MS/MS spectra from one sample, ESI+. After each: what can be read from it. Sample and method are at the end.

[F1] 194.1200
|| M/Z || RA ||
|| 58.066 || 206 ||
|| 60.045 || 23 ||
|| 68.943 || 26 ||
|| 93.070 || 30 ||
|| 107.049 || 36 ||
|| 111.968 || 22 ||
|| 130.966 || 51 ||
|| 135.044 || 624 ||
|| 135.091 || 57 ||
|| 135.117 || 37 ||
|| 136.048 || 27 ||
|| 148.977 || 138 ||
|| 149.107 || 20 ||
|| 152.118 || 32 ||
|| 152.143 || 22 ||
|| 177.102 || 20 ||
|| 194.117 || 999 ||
Formula: undetermined. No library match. RT = 828 s

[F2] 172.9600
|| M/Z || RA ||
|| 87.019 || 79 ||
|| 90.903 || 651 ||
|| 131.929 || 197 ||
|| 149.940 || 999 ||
Reads as inorganic or metal-containing ion. RT = 647 s

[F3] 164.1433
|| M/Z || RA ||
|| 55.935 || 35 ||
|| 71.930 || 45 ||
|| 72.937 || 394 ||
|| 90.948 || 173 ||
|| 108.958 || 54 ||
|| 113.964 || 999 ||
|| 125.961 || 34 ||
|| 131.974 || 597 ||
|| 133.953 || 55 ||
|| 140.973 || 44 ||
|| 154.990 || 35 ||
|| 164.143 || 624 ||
Reads as inorganic or metal-containing ion. RT = 624 s

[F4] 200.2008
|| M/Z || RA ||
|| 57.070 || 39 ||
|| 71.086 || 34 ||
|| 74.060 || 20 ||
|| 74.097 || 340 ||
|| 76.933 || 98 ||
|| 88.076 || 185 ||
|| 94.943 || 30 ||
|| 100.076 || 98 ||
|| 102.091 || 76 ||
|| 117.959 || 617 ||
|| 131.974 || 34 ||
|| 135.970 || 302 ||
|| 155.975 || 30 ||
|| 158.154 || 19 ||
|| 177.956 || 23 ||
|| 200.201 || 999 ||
Likely formula C12H25NO ([M+H]+, ion C12H26NO+). RT = 630 s

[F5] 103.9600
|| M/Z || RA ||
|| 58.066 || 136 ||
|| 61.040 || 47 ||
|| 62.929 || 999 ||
Reads as inorganic or metal-containing ion. This scan alone may not settle the call. RT = 631 s

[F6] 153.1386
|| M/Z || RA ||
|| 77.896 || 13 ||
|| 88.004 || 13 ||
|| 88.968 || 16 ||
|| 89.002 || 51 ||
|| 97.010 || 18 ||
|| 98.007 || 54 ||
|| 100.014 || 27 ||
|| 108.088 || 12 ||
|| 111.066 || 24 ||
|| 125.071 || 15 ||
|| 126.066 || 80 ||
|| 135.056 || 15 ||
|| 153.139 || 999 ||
Formula: undetermined. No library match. RT = 823 s

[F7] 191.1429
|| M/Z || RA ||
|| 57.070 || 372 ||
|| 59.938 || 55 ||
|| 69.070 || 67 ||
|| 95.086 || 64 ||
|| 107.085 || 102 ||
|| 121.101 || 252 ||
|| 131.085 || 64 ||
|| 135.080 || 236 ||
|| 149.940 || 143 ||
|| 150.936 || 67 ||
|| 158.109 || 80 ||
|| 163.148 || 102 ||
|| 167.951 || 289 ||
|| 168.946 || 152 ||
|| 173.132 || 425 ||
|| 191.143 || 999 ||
Likely formula C13H18O ([M+H]+, ion C13H19O+). RT = 621 s.
Assigned peaks: 57.070 C4H9+ (C9H10O lost); 69.070 C5H9+ (C8H10O lost); 95.086 C7H11+ (C6H8O lost); 107.085 C8H11+ (C5H8O lost); 121.101 C9H13+ (C4H6O lost); 131.085 C10H11+ (C3H8O lost); 135.080 C9H11O+ (C4H8 lost); 158.109 C12H14+•; 163.148 C12H19+ (CO lost); 173.132 C13H17+ (H2O lost); 191.143 precursor

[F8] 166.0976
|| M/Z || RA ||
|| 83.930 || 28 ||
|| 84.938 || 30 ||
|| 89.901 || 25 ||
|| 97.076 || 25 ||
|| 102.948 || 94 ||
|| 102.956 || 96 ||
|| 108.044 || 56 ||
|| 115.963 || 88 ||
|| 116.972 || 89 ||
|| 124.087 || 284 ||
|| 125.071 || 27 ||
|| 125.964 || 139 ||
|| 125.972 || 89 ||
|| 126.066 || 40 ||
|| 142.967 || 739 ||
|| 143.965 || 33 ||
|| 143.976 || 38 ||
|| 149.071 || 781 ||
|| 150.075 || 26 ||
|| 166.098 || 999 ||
The ion is C8H12N3O+. RT = 823 s

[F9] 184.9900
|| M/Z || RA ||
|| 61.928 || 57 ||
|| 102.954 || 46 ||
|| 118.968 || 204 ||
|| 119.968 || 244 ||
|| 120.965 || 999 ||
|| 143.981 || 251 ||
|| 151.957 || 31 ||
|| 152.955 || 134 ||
Reads as inorganic or metal-containing ion. RT = 799 s

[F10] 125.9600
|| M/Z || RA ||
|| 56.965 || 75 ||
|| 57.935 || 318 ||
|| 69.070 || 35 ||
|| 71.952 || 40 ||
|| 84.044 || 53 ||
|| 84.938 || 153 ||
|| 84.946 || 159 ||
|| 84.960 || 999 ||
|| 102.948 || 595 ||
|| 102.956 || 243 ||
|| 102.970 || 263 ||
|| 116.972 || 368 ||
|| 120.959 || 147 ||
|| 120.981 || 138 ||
Reads as inorganic or metal-containing ion. RT = 623 s

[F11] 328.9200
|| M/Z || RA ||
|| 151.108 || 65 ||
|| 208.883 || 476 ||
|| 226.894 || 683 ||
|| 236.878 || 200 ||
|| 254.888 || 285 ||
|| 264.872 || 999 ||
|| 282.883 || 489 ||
Reads as inorganic or metal-containing ion. RT = 610 s

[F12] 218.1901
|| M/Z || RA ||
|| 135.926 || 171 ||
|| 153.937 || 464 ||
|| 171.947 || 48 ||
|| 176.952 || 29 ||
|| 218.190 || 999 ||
Reads as inorganic or metal-containing ion. RT = 641 s

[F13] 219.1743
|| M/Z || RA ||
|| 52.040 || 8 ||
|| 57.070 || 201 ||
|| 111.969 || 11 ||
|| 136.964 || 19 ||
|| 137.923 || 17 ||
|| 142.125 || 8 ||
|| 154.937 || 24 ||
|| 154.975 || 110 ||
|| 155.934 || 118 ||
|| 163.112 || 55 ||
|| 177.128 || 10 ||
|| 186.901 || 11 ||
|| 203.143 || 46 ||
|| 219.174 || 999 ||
Likely formula C15H22O ([M+H]+, ion C15H23O+). RT = 635 s.
Structure candidates for C15H22O [M+H]+, most likely first: 3,5-Di-tert-butylbenzaldehyde, CC(C)(C)c1cc(C=O)cc(C(C)(C)C)c1 (0.22); C=C1C=C(C(C)(C)C)C(=O)C(C(C)(C)C)=C1 (0.10); something else (0.68)
Assigned peaks: 57.070 C4H9+ (C11H14O lost); 163.112 C11H15O+ (C4H8 lost); 177.128 C12H17O+ (C3H6 lost); 203.143 C14H19O+ (CH4 lost); 219.174 precursor

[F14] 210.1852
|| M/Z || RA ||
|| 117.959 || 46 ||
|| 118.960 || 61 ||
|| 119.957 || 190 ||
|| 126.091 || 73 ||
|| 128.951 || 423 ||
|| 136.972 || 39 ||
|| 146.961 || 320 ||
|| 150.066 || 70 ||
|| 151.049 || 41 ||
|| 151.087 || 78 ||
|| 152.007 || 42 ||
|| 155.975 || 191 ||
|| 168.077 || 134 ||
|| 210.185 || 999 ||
Best ion formula, uncertain: C13H24NO+. RT = 827 s

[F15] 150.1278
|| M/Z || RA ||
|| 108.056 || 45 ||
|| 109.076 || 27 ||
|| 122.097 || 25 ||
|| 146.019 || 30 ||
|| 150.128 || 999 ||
The ion is C10H16N+. RT = 823 s

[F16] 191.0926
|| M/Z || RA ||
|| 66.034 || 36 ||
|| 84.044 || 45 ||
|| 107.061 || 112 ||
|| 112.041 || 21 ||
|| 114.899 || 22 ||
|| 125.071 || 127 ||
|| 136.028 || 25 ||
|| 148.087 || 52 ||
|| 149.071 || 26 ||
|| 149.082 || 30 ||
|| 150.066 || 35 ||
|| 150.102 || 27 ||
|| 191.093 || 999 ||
Likely formula C9H10N4O ([M+H]+, ion C9H11N4O+). RT = 824 s.
Assigned peaks: 66.034 C4H4N+ (C5H7N3O lost); 84.044 C4H6NO+ (C5H5N3 lost); 107.061 C6H7N2+ (C3H4N2O lost); 125.071 C6H9N2O+ (C3H2N2 lost); 148.087 C8H10N3+ (HNCO lost); 149.071 C8H9N2O+ (CH2N2 lost); 149.082 C7H9N4+ (C2H2O lost); 150.066 C7H8N3O+ (C2H3N lost); 191.093 precursor

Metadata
Mass spectrometer: Q Exactive
Run type: blank
Method: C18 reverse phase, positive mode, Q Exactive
Study: ONR Primary - Rat - plasma
MassIVE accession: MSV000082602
